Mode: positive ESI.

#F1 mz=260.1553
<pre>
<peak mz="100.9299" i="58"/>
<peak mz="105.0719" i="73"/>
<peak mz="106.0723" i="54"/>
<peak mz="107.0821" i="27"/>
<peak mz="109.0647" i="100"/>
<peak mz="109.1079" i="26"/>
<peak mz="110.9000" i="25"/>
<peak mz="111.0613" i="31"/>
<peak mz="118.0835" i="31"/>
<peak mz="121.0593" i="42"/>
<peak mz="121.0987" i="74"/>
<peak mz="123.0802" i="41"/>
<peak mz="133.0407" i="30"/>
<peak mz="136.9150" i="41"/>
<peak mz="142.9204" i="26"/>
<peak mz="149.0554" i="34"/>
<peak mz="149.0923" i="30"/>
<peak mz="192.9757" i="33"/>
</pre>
Unknown. Retention 2.9 min.

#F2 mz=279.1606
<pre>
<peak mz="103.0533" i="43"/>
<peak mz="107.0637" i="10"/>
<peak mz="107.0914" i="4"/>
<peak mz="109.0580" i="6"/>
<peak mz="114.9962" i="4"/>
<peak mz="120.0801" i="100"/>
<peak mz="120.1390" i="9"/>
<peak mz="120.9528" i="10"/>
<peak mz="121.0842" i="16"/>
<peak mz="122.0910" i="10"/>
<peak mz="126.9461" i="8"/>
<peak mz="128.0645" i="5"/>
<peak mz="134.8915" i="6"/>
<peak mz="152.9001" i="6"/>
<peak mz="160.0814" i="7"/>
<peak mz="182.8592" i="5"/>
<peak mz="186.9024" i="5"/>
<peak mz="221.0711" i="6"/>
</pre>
Best ion formula, uncertain: C17H19N4+. Retention 2.9 min.
Assigned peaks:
  103.0533 = C8H7+ loss of C9H12N4
  120.0801 = C8H10N+ loss of C9H9N3

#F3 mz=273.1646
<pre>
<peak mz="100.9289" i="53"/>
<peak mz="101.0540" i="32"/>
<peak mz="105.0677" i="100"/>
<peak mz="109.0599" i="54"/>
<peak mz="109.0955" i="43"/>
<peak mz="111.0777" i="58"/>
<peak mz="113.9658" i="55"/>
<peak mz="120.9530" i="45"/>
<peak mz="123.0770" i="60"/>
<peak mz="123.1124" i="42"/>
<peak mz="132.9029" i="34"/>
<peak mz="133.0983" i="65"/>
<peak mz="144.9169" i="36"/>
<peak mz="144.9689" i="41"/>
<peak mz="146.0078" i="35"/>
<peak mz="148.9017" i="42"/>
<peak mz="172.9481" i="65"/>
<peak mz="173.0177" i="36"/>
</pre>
Not annotated. Retention 3.0 min.

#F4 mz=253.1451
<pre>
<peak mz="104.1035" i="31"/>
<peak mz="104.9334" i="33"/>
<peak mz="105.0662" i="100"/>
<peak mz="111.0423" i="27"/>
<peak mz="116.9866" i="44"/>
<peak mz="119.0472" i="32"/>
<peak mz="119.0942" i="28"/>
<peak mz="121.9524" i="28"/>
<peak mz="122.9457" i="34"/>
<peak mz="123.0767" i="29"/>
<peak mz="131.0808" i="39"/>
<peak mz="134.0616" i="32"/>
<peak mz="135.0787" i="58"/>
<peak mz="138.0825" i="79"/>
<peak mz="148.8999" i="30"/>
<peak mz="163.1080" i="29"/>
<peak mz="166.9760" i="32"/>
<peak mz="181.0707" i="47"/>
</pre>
No annotation. Retention 3.0 min.

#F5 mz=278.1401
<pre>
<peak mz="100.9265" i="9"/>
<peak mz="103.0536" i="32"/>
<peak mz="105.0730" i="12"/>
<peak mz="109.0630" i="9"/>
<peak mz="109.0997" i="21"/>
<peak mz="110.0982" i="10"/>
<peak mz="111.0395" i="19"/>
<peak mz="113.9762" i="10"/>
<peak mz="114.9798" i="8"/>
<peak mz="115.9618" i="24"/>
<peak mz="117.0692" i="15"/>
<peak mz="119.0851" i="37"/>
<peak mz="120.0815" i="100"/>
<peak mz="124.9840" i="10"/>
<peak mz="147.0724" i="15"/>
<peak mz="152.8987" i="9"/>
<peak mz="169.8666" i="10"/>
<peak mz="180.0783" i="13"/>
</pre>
Best ion formula, uncertain: C15H20NO4+. Retention 3.1 min.
Assigned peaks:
  103.0536 = C8H7+ loss of C7H13NO4
  117.0692 = C9H9+ loss of C6H11NO4
  119.0851 = C9H11+ loss of C6H9NO4
  120.0815 = C8H10N+ loss of C7H10O4
  180.0783 = C10H12O3+•

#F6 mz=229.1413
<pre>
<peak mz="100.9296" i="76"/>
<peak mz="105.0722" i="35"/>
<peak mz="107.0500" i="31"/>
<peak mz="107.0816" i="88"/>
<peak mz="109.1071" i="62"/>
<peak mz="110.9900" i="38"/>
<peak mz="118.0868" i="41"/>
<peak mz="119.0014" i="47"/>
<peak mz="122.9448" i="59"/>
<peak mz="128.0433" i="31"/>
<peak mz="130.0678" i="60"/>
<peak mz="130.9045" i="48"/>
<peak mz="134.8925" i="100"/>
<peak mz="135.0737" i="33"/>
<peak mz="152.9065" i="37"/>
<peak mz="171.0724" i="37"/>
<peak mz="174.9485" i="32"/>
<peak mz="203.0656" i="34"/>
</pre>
No annotation. Retention 3.2 min.

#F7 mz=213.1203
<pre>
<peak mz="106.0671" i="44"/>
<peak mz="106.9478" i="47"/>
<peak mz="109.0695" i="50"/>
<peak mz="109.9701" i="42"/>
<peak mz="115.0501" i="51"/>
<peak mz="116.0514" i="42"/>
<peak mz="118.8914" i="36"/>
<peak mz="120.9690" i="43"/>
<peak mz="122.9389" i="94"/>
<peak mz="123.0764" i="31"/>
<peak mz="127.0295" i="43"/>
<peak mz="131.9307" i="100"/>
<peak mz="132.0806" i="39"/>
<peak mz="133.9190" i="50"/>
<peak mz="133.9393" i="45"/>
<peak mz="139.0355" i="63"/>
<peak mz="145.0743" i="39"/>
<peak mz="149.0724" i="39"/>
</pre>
Unassigned. Retention 3.2 min.

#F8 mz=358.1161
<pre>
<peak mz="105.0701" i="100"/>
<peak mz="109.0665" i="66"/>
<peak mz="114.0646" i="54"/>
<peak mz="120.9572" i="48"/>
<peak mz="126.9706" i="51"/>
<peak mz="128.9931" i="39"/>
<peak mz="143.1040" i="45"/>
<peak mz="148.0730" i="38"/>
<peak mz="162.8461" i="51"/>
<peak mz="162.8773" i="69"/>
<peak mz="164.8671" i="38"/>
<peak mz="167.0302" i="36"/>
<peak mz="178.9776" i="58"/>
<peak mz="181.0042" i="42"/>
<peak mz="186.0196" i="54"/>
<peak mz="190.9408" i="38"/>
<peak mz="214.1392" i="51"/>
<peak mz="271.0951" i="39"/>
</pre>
Fragments with one fitting formula: 105.0701 C8H9+. Retention 3.3 min.

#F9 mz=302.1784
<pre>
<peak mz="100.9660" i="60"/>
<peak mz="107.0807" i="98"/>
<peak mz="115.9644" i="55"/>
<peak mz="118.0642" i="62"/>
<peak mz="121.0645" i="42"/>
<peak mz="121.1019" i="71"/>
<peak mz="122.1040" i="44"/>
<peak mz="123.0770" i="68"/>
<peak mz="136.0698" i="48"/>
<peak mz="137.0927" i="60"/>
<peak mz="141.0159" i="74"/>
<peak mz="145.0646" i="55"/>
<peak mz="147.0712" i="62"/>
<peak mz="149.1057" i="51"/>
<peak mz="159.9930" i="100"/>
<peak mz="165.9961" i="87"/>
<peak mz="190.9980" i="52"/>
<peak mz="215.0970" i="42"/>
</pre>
Fragments with one fitting formula: 121.1019 C9H13+, 107.0807 C3H11N2O2+. Retention 3.3 min.

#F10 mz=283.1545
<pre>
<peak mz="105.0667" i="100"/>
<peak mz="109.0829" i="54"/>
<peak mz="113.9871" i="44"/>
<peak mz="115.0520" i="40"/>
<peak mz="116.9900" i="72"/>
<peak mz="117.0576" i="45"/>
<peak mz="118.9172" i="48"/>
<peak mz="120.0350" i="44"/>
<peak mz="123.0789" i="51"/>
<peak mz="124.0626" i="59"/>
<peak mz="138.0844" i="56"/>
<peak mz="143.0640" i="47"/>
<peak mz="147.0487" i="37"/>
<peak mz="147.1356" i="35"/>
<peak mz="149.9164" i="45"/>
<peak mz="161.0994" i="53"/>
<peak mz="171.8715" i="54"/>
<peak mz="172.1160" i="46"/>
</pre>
Best ion formula, uncertain: C15H23O5+. Some main peaks are unassigned, so the spectrum may be mixed. Retention 3.4 min.

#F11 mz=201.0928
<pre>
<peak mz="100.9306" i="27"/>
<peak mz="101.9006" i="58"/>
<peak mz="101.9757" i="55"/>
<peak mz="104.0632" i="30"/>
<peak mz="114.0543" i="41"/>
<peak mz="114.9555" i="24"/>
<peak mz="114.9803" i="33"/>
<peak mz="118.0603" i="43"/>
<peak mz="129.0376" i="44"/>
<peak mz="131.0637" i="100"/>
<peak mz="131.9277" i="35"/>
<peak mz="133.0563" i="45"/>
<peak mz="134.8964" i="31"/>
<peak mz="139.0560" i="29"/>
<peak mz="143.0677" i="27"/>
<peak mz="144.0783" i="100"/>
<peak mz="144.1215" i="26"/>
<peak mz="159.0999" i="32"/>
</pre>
Not annotated. Retention 3.4 min.

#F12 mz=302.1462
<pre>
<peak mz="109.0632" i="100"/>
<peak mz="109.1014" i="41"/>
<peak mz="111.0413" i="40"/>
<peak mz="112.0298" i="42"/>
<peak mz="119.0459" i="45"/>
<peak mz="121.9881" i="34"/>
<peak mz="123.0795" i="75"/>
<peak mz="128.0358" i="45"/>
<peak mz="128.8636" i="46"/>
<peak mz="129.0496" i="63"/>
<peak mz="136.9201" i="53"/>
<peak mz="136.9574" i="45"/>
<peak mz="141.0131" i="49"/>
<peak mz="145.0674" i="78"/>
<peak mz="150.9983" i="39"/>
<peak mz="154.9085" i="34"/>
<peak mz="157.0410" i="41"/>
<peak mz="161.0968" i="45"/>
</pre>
Fragments with one fitting formula: 109.1014 C8H13+. Retention 3.4 min.

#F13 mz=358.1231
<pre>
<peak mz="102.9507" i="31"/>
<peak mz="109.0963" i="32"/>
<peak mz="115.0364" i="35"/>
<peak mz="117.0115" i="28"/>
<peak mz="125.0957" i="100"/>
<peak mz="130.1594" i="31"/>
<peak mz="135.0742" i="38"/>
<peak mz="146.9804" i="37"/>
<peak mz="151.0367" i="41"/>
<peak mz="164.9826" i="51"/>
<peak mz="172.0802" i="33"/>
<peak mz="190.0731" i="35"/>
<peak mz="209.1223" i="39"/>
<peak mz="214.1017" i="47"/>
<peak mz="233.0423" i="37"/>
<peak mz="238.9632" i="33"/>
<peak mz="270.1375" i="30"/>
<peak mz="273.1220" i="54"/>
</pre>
Fragments with one fitting formula: 130.1594 C8H20N+. Retention 3.4 min.

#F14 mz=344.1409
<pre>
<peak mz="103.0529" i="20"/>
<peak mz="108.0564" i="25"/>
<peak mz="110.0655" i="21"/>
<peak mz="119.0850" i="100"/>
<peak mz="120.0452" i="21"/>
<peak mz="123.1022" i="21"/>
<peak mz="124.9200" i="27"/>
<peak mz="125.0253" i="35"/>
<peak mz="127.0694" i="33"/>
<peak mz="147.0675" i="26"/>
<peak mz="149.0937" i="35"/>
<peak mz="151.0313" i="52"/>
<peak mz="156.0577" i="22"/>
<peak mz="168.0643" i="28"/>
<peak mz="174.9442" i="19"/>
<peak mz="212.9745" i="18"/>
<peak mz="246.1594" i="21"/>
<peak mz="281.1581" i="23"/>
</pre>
No annotation. Retention 3.5 min.

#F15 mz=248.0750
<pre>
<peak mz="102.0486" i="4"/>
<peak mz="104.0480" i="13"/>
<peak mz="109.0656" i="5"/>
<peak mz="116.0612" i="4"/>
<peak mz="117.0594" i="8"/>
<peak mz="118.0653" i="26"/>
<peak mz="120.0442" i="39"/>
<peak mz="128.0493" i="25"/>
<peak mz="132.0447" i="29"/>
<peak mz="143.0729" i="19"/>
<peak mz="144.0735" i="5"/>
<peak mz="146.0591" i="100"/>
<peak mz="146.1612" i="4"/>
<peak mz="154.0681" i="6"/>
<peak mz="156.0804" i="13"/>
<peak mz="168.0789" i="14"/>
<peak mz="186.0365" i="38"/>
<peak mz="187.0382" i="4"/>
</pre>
Ranked ion formulas (unconfirmed): C13H14NO2S+ (score 0.57, explains 76%). Top candidate: [M+H]+ of C13H13NO2S. Assuming C13H14NO2S+: assigned ions: 186.0365 C11H8NS+, 156.0804 C11H10N+, 146.0591 C9H8NO+, 132.0447 C8H6NO+, 128.0493 C9H6N+, 120.0442 C7H6NO+, 118.0653 C8H8N+, 109.0656 C7H9O+. Retention 3.5 min.

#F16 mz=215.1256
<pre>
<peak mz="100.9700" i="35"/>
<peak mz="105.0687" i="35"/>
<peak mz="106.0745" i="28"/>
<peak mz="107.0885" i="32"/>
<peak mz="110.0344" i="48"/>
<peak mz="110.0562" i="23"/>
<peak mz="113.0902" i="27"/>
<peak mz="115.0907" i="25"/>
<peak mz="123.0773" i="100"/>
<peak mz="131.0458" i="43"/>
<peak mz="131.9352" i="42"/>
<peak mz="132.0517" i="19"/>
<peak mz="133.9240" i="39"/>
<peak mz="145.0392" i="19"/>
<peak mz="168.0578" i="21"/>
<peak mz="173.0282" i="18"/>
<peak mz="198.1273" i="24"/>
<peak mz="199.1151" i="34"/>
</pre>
Unknown. Retention 3.5 min.

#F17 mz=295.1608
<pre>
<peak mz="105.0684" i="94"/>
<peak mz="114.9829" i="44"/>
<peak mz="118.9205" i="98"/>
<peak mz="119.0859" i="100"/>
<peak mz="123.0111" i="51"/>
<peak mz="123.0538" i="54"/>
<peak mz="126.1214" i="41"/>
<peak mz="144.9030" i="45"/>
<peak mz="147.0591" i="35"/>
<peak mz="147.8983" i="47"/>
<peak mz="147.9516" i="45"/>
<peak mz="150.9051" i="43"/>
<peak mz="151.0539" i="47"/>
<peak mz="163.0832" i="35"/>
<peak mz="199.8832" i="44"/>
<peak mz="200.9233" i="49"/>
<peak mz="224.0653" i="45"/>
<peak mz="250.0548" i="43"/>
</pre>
No annotation. Retention 3.6 min.

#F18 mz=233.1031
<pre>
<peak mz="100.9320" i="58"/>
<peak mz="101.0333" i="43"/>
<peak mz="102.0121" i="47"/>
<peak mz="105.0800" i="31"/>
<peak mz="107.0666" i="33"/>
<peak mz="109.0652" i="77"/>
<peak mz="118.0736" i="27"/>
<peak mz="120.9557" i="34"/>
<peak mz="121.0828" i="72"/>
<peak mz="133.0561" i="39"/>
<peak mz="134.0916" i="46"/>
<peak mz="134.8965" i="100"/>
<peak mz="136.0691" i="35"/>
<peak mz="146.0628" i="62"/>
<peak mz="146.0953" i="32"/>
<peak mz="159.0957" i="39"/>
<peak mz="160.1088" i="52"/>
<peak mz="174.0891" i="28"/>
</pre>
Fragments with one fitting formula: 101.0333 C3H5N2O2+. Retention 3.6 min.

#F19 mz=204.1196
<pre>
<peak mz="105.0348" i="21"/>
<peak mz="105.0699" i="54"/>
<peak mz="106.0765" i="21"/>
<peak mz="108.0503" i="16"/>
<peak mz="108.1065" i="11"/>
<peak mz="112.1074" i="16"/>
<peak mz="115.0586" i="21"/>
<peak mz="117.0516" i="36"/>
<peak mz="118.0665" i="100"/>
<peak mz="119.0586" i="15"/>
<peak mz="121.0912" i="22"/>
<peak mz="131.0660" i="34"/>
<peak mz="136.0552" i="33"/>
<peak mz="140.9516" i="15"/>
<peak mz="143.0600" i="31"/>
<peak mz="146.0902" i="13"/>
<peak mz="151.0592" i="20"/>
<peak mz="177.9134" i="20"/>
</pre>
No confident match or formula. Retention 3.6 min.

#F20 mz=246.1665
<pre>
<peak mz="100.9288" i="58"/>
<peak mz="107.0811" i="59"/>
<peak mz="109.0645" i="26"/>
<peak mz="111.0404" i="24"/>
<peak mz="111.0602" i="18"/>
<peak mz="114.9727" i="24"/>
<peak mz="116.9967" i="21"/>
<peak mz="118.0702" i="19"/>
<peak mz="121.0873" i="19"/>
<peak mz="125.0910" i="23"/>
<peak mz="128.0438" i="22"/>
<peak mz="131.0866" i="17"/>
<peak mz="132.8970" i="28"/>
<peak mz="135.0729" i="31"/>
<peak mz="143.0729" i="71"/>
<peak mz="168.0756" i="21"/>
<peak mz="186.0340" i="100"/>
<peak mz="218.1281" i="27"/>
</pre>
Not annotated. Retention 3.7 min.

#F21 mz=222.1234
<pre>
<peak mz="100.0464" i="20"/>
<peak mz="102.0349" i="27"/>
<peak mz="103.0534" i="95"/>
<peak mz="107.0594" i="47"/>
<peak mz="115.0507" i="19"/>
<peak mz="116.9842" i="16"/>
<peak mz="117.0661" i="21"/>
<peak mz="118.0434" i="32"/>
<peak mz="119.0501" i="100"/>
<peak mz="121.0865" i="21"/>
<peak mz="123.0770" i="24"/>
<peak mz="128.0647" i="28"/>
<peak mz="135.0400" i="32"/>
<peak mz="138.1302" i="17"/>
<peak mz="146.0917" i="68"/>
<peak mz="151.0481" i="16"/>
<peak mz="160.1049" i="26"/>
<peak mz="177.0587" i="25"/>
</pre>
Ranked ion formulas (unconfirmed): C11H16N3O2+ (score 0.17, explains 52%). Fragments with one fitting formula: 102.0349 C7H4N+. Retention 3.7 min.

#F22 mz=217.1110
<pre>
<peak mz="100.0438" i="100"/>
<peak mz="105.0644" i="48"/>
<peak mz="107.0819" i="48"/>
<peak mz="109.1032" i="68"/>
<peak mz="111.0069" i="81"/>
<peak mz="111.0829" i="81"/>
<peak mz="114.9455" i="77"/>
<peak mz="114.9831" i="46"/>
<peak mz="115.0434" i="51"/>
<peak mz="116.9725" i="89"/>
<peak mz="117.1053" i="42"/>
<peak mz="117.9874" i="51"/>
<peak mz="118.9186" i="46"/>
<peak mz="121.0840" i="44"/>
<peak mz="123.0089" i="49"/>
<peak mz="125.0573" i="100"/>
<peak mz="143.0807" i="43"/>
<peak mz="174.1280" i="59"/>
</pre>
No annotation. Retention 3.9 min.

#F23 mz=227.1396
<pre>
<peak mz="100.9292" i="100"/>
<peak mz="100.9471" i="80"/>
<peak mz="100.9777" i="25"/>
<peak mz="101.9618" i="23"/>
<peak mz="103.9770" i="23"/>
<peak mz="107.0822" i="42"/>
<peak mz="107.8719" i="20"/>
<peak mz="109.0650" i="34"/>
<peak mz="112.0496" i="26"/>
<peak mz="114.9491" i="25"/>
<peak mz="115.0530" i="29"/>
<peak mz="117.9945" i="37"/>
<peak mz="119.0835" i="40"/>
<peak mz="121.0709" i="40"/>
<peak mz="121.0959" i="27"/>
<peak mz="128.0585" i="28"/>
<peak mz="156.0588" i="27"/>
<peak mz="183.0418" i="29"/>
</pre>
Fragments with one fitting formula: 121.0959 C4H13N2O2+. Retention 3.9 min.

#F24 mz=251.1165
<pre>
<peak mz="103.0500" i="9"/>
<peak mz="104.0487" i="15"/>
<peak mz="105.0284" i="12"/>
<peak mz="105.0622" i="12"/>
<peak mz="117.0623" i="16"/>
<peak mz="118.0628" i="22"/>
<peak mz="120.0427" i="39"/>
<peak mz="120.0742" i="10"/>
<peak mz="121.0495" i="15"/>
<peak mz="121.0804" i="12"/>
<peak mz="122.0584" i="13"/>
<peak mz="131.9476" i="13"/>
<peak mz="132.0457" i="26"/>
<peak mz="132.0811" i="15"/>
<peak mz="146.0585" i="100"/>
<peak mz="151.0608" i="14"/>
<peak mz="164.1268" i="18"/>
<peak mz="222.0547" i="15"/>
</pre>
Fragments with one fitting formula: 132.0811 C9H10N+. Retention 3.9 min.

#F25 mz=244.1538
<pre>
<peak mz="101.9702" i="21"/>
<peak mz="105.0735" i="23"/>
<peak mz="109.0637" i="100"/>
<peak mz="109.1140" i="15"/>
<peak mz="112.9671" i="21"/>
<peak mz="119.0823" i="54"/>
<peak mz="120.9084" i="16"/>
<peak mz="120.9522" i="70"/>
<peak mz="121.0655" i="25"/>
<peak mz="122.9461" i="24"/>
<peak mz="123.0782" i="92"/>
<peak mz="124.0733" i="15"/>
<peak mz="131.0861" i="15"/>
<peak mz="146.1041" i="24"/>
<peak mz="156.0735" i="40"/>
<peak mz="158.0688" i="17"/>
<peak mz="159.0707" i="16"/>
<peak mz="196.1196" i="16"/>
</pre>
Best ion formula, uncertain: C12H22NO4+. Some main peaks are unassigned, so the spectrum may be mixed. Retention 4.0 min.

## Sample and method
Listed for the study as a whole: rat, mouse
Acquired on: 6530 QTOF/MS
Preparation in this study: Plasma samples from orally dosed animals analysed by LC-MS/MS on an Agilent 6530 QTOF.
Time: 4 h
Material: plasma
Study: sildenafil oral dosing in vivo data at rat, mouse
Tags: sildenafil, in vivo, oral dosing, rat, mouse
